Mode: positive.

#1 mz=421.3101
strong (>30%): 135.0805 [C9H11O+] 245.1903 [C17H25O+]
medium (5-30%): 149.1326 [C11H17+] 309.2433 95.0856 [C7H11+] 175.1118 [C12H15O+] 227.1795 [C17H23+] 139.1122 [C9H15O+] 149.0963 [C10H13O+] 421.3145 [C29H41O2+ precursor] 93.0698 [C7H9+] 323.2589 109.1013 [C8H13+] 121.1012 [C9H13+] 81.0702 [C6H9+] 133.1014 [C10H13+] 97.0649 [C6H9O+] 107.0860 [C8H11+] 123.1170 [C9H15+] 83.0857 [C6H11+] 135.1168 [C10H15+] 105.0699 [C8H9+] 213.1637 [C16H21+]
weak (<5%): 119.0859 [C9H11+] 159.1173 [C12H15+] 161.1329 [C12H17+] 91.0545 [C7H7+] 187.1495 245.8532 163.1114 403.3062 225.1287 173.1328 201.1649 171.1177 147.1175
Call: Best ion formula, uncertain: C29H41O2+. Confidence 0.81. tR 5.6 min.

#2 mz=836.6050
strong (>30%): 801.5670 [C51H77O7+ (H2O + NH3 lost)] 109.1013 [C8H13+]
medium (5-30%): 557.4211 [C35H57O5+] 565.3895 [C36H53O5+] 177.1275 [C12H17O+] 547.3792 [C36H51O4+] 243.1745 [C17H23O+] 759.5200 [C48H71O7+ (C3H11NO lost)] 189.1275 [C13H17O+] 95.0856 [C7H11+] 163.1120 [C11H15O+] 299.2009 [C20H27O2+] 783.5566 [C51H75O6+ (2 H2O + NH3 lost)] 135.0803 [C9H11O+] 133.1011 [C10H13+]
weak (<5%): 311.2009 [C21H27O2+] 241.1596 [C17H21O+] 519.3823 81.0701 147.0803 175.1483 257.1543 147.1173 145.1010 119.0856 211.1699 227.1434 203.1433 93.0701 251.1437 201.1275 523.3409 121.0648 309.1853 105.0698 329.2111
Call: Likely formula C51H78O8 ([M+NH4]+, ion C51H82NO8+). Confidence 0.74. tR 5.7 min.

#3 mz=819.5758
strong (>30%): 801.5655 [C51H77O7+ (H2O lost)] 109.1012 [C8H13+] 557.4207 [C35H57O5+]
medium (5-30%): 177.1278 [C12H17O+] 243.1743 [C17H23O+] 759.5220 [C48H71O7+ (C3H8O lost)] 163.1120 [C11H15O+] 299.2011 [C20H27O2+] 95.0856 [C7H11+] 565.3902 [C36H53O5+] 783.5547 [C51H75O6+ (2 H2O lost)] 189.1272 [C13H17O+] 241.1588 [C17H21O+] 133.0860 547.3777 [C36H51O4+] 135.0804 [C9H11O+] 173.0962 [C12H13O+]
weak (<5%): 311.1997 [C21H27O2+] 175.1485 133.1015 81.0703 121.1013 173.1173 505.3318 149.0968 203.1431 119.0859 303.2309 93.0702 539.4149 177.1141 145.1012 463.3230 135.1162 269.1517 121.0643
Call: Best ion formula, uncertain: C51H79O8+. This ion alone may not settle the call. Confidence 0.68. tR 5.7 min.

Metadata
Listed for the study as a whole: Pseudomonas, Bacillus, Melon
Mass spectrometer: Q Exactive
Study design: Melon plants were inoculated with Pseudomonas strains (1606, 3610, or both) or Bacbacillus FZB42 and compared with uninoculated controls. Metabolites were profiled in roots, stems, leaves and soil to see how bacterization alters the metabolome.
Material: soil
Treatment: Pseudomonas 1606 and 3610 together
Project: bacterized plants
Repository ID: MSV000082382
